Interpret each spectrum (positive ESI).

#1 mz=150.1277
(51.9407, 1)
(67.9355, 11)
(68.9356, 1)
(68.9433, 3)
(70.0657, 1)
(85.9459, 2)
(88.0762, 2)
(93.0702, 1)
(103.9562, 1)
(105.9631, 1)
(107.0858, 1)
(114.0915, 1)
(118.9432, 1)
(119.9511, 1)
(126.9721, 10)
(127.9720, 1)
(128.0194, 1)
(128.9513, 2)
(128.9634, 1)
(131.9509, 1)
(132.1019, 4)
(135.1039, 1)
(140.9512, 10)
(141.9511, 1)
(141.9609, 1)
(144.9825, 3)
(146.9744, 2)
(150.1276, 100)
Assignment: Fragments with one fitting formula: 107.0858 C8H11+, 93.0702 C7H9+, 70.0657 C4H8N+. Formula: undetermined. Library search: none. RT 5.9 min.

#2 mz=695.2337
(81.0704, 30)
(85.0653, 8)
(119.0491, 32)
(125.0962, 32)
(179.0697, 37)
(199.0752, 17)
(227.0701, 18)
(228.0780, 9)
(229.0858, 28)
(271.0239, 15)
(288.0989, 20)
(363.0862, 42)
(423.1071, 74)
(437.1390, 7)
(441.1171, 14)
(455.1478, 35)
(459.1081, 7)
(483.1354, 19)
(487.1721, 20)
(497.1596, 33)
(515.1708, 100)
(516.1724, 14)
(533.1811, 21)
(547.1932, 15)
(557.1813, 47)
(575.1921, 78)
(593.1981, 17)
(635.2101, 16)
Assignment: Fragments with one fitting formula: 125.0962 C8H13O+, 85.0653 C5H9O+, 81.0704 C6H9+. Formula: undetermined. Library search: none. RT 5.9 min.

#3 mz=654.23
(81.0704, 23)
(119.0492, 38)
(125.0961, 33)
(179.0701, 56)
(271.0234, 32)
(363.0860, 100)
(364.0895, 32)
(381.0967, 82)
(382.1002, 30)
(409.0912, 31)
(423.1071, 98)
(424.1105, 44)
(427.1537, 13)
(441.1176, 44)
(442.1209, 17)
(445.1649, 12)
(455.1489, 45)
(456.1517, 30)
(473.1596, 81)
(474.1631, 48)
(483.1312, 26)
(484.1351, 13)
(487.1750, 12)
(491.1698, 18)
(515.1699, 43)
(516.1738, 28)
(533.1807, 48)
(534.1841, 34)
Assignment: Fragments with one fitting formula: 125.0961 C8H13O+, 81.0704 C6H9+. Formula: undetermined. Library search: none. RT 6.0 min.

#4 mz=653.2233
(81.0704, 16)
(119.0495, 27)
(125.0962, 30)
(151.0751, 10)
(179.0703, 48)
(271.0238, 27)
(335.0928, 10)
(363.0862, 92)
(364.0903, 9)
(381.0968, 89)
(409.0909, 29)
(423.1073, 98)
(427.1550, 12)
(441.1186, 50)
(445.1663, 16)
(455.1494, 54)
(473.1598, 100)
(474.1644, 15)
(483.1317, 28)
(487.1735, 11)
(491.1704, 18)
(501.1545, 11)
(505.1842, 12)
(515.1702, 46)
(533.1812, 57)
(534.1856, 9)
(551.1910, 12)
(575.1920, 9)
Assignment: Fragments with one fitting formula: 125.0962 C8H13O+, 81.0704 C6H9+. Formula: undetermined. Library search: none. RT 6.0 min.

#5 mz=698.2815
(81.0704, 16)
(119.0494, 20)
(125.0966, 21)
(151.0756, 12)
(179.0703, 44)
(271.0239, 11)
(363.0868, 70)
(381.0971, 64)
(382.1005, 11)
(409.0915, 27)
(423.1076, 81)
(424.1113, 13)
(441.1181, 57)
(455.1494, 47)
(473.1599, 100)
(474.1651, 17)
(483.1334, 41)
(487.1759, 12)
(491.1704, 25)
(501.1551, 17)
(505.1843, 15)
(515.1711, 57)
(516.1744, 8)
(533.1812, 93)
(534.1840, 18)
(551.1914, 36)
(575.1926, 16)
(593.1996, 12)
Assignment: Fragments with one fitting formula: 151.0756 C9H11O2+, 125.0966 C8H13O+, 81.0704 C6H9+. Formula: undetermined. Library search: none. RT 6.0 min.

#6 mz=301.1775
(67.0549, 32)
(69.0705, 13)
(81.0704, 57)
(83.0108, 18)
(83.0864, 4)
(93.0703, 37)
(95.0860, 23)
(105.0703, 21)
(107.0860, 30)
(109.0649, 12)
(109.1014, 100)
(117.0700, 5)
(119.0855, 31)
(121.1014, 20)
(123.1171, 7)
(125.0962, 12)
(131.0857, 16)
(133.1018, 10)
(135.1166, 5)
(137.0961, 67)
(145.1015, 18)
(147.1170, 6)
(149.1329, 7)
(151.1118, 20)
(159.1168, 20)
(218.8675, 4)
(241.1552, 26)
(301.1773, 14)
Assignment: Fragments with one fitting formula: 159.1168 C12H15+, 151.1118 C10H15O+, 149.1329 C11H17+, 147.1170 C11H15+, 145.1015 C11H13+, 137.0961 C9H13O+, 133.1018 C10H13+, 131.0857 C10H11+, 125.0962 C8H13O+, 123.1171 C9H15+, 121.1014 C9H13+, 119.0855 C9H11+, 117.0700 C9H9+, 109.1014 C8H13+, 109.0649 C7H9O+, 107.0860 C8H11+, 105.0703 C8H9+, 95.0860 C7H11+, 93.0703 C7H9+, 81.0704 C6H9+, 69.0705 C5H9+. Formula: undetermined. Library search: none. RT 6.0 min.

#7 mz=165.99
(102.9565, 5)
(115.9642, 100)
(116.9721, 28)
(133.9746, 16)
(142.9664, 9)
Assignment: Likely inorganic or metal-containing ion. Confidence 0.80. RT 6.0 min.

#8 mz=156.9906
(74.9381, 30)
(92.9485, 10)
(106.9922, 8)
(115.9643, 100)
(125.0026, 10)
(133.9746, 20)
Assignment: Likely inorganic or metal-containing ion. This scan alone may not settle the call. Confidence 0.78. RT 6.0 min.

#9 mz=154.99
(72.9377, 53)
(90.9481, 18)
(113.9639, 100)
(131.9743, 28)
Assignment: Likely inorganic or metal-containing ion. Confidence 0.80. RT 6.0 min.

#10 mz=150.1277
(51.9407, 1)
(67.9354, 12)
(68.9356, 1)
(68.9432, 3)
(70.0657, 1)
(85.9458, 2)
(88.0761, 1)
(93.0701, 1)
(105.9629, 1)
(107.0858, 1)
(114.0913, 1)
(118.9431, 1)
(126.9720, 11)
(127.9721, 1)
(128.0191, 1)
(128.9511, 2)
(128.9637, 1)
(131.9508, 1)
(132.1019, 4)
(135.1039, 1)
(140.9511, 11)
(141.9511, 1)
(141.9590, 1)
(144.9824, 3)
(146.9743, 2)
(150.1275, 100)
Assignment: Fragments with one fitting formula: 107.0858 C8H11+, 93.0701 C7H9+, 70.0657 C4H8N+. Formula: undetermined. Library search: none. RT 6.0 min.

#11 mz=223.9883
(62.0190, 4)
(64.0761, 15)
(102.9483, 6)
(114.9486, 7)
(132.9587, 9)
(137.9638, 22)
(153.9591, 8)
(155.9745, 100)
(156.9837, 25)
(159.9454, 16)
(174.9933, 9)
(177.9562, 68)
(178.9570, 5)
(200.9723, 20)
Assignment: Likely inorganic or metal-containing ion. Confidence 0.80. RT 6.0 min.

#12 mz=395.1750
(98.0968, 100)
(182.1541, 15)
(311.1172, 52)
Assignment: Fragments with one fitting formula: 98.0968 C6H12N+. Formula: undetermined. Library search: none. RT 6.0 min.

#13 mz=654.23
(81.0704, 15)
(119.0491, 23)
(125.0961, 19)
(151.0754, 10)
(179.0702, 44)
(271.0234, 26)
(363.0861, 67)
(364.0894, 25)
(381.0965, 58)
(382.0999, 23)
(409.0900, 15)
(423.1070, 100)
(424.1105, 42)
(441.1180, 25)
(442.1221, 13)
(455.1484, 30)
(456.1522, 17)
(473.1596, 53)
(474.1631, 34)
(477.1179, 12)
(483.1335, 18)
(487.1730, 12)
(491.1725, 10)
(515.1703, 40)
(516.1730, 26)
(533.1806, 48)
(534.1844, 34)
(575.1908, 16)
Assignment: Fragments with one fitting formula: 125.0961 C8H13O+, 81.0704 C6H9+. Formula: undetermined. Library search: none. RT 6.0 min.

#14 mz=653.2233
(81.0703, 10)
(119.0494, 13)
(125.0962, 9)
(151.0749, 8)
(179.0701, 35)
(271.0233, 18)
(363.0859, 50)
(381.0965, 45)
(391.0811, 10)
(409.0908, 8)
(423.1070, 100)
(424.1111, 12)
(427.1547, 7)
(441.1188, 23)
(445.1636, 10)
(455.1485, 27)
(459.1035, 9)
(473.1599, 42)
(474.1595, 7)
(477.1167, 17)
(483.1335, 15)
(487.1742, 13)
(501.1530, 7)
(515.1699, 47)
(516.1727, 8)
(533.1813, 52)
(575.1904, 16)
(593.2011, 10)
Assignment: Fragments with one fitting formula: 125.0962 C8H13O+, 81.0703 C6H9+. Formula: undetermined. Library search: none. RT 6.0 min.

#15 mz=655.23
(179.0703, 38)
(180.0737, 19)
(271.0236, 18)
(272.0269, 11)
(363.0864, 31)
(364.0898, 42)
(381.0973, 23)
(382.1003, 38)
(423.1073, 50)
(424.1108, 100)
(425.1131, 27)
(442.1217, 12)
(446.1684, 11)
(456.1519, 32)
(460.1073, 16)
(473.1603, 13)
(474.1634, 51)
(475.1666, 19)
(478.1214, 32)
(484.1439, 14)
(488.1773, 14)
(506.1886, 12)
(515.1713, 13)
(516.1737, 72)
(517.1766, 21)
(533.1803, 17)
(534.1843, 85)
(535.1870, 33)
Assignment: Formula: undetermined. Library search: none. RT 6.0 min.

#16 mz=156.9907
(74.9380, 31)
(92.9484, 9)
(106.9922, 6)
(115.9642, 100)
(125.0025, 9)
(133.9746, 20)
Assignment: Likely inorganic or metal-containing ion. Confidence 0.80. RT 6.0 min.

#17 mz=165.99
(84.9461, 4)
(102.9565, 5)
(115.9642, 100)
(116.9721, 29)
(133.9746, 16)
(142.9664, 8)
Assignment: Likely inorganic or metal-containing ion. Confidence 0.80. RT 6.0 min.

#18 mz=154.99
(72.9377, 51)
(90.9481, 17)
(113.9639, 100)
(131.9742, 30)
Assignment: Likely inorganic or metal-containing ion. Confidence 0.80. RT 6.1 min.

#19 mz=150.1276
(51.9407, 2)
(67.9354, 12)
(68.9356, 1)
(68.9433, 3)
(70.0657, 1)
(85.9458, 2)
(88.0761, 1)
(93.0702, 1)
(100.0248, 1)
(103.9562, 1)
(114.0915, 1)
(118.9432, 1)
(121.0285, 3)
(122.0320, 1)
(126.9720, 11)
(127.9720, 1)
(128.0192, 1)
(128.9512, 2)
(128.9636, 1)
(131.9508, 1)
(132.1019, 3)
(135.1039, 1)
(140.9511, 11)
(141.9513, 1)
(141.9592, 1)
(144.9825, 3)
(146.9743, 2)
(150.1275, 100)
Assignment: Fragments with one fitting formula: 93.0702 C7H9+, 70.0657 C4H8N+. Formula: undetermined. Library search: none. RT 6.1 min.

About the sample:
Organism: Euphorbiaceae
Mass spectrometer: Q-Exactive Plus
Study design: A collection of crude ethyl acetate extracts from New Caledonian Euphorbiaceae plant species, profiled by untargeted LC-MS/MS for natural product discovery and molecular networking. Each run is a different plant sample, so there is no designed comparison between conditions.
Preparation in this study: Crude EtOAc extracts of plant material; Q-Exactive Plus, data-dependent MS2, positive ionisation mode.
Setting: New Caledonia
Method: Q-Exactive Plus, ddMS2, positive mode
Extract: ethyl acetate
Material: plant crude extract
Title: New Caledonian Euphorbiaceae part1
